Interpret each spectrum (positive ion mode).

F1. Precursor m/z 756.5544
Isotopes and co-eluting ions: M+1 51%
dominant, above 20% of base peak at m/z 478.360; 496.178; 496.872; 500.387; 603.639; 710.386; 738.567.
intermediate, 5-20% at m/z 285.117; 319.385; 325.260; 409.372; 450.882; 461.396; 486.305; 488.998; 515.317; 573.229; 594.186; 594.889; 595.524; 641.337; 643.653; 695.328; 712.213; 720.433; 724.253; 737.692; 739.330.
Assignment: Best ion formula, uncertain: C42H79NO8P+. Much of the strong signal is not assigned to this ion. Retention time: 92.6 min. CE 35.

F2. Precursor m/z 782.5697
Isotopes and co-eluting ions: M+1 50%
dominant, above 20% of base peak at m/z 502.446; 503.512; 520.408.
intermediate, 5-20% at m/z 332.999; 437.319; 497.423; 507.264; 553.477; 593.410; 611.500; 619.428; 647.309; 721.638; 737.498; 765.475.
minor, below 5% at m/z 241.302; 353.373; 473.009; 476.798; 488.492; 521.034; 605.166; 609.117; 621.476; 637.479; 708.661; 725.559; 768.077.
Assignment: Best ion formula, uncertain: C44H81NO8P+. This scan alone may not settle the call. Retention time: 92.6 min. CE 35.

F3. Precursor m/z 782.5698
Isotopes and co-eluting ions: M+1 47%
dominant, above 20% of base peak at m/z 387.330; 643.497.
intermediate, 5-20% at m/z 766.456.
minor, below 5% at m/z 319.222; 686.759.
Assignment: Best ion formula, uncertain: C44H81NO8P+. Estimated probability 0.66. Retention time: 92.7 min. CE 35.
Annotated peaks: m/z 643.497 C43H65NO3+•

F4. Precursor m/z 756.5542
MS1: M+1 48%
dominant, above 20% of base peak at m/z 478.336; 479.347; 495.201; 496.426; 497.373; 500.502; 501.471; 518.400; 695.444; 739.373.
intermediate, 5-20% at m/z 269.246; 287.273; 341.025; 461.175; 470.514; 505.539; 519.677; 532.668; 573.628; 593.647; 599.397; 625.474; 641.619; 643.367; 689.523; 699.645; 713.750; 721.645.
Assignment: Tentatively the lipid PC 34:3 (C42H78NO8P, [M+H]+). Retention time: 92.8 min. CE 35.

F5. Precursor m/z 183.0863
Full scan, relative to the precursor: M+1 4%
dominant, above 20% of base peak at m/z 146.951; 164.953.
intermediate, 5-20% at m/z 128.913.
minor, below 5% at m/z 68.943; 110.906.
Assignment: Best ion formula, uncertain: C6H15O6+. This scan alone may not settle the call. Much of the strong signal is not assigned to this ion. Retention time: 92.8 min. CE 35.

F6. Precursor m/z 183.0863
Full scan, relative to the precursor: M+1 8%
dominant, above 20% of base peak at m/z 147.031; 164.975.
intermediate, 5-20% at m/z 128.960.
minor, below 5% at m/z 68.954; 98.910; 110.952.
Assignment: Best ion formula, uncertain: C6H15O6+. This scan alone may not settle the call. Much of the strong signal is not assigned to this ion. Retention time: 92.9 min. CE 35.

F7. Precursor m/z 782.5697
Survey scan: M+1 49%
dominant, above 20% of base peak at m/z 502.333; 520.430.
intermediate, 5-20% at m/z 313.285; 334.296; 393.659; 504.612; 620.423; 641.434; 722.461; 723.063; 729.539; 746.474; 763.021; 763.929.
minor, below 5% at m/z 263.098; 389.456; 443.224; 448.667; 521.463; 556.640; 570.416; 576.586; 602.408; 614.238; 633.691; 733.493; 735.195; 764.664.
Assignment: Best ion formula, uncertain: C44H81NO8P+. This scan alone may not settle the call. Retention time: 93.0 min. CE 35.

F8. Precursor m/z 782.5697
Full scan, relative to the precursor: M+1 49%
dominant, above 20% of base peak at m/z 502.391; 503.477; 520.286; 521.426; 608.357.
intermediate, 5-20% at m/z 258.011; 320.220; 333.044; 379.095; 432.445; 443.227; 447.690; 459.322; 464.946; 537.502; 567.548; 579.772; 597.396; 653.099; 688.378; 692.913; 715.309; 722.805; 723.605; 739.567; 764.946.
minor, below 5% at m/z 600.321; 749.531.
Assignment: Tentatively the lipid PC 36:4 (C44H80NO8P, [M+H]+). Retention time: 93.0 min. CE 35.

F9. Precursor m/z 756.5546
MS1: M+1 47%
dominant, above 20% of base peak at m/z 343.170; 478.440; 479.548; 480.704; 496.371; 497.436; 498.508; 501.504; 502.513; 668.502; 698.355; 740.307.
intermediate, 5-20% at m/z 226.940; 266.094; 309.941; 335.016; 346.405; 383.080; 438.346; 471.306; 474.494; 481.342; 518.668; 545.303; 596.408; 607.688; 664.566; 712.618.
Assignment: Best ion formula, uncertain: C42H79NO8P+. Estimated probability 0.57. Retention time: 93.0 min. CE 35.
Annotated peaks: m/z 668.502 C38H71NO6P+ (C4H8O2 lost); m/z 596.408 C33H59NO6P+; m/z 501.504 C35H65O+; m/z 497.436 C34H57O2+; m/z 481.342 C28H50O4P+; m/z 478.440 C27H61NO3P+; m/z 471.306 C22H48O8P+; m/z 343.170 C24H23O2+; m/z 266.094 C13H17NO3P+

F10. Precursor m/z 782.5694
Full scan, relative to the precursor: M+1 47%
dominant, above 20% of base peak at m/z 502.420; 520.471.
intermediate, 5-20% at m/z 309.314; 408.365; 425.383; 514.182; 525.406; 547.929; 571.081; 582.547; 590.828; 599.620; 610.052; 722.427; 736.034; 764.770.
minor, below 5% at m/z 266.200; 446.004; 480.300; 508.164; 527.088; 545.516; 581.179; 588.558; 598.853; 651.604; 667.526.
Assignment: Best ion formula, uncertain: C44H81NO8P+. Retention time: 93.0 min. CE 35.

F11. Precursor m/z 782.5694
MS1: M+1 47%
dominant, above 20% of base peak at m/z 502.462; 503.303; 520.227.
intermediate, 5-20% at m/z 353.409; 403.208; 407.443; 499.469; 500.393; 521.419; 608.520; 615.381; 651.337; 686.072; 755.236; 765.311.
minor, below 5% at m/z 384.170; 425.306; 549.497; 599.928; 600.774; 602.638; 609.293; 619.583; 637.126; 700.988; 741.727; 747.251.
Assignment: Tentatively the lipid PC 36:4 (C44H80NO8P, [M+H]+). Estimated probability 0.52. Retention time: 93.0 min. CE 35.
Annotated peaks: m/z 521.419 C32H57O5+; m/z 503.303 C25H46NO7P+•; m/z 502.462 C33H60NO2+; m/z 425.306 C28H41O3+

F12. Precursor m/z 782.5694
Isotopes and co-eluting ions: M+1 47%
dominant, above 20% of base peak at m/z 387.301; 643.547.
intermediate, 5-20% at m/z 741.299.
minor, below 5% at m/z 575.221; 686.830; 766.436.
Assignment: Probably PC 36:4, C44H80NO8P, as [M+H]+. Estimated probability 0.74. Retention time: 93.1 min. CE 35.
Annotated peaks: m/z 387.301 C22H44O3P+

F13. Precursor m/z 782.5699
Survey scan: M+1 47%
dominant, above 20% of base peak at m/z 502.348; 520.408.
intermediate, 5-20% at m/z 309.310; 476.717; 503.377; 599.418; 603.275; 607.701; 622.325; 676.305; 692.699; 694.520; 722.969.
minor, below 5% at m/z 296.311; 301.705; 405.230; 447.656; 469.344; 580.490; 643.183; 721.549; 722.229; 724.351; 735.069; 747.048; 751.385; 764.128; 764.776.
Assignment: Best ion formula, uncertain: C44H81NO8P+. This scan alone may not settle the call. Retention time: 93.1 min. CE 35.

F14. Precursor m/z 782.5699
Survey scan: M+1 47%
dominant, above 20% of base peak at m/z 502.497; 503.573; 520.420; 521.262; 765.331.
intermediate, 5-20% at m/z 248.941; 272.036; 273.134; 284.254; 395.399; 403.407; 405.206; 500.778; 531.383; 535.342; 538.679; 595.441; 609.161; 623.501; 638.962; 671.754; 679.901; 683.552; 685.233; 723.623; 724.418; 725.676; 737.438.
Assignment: Tentatively the lipid PC 36:4 (C44H80NO8P, [M+H]+). Retention time: 93.1 min. CE 35.

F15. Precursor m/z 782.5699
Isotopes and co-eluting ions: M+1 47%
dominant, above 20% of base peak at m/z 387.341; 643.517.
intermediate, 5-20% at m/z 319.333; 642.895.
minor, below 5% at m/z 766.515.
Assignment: Tentatively the lipid PC 36:4 (C44H80NO8P, [M+H]+). This scan alone may not settle the call. Estimated probability 0.69. Retention time: 93.1 min. CE 35.

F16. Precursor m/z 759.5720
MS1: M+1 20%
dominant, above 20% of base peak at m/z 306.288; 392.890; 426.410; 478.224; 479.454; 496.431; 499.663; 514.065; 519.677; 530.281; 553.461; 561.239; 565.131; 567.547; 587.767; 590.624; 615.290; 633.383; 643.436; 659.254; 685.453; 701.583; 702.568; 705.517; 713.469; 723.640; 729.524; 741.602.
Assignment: Best ion formula, uncertain: C42H81NO8P+. What was isolated is the M+1 isotope of that ion. Retention time: 93.2 min. CE 35.

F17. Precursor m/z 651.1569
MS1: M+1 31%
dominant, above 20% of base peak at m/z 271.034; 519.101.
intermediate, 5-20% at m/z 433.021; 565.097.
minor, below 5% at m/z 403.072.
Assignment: The ion is C29H31O17+. This scan alone may not settle the call. Much of the strong signal is not assigned to this ion. Retention time: 93.3 min. CE 35.

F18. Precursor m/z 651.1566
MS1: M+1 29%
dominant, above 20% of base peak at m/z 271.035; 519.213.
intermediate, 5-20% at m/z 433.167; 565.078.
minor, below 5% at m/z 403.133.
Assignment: The ion is C29H31O17+. This scan alone may not settle the call. Much of the strong signal is not assigned to this ion. Retention time: 93.4 min. CE 35.

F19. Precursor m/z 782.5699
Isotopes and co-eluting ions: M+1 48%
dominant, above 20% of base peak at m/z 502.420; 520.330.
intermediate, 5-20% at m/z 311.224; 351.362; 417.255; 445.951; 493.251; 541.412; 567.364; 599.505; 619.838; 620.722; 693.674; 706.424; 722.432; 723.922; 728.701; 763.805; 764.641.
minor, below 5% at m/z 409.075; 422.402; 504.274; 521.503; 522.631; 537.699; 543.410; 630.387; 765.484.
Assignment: Best ion formula, uncertain: C44H81NO8P+. Retention time: 93.5 min. CE 35.

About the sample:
Listed for the study as a whole: Petroselinum crispum, blank sample
Instrument: LTQ-FT (Thermo Fisher Scientific)
Sample metadata: organism: Petroselinum crispum; cultivar: Paramount; tissue: shoot; treatment: greenhouse grown, 34S labeled
Study: LC-MS analysis of parsley
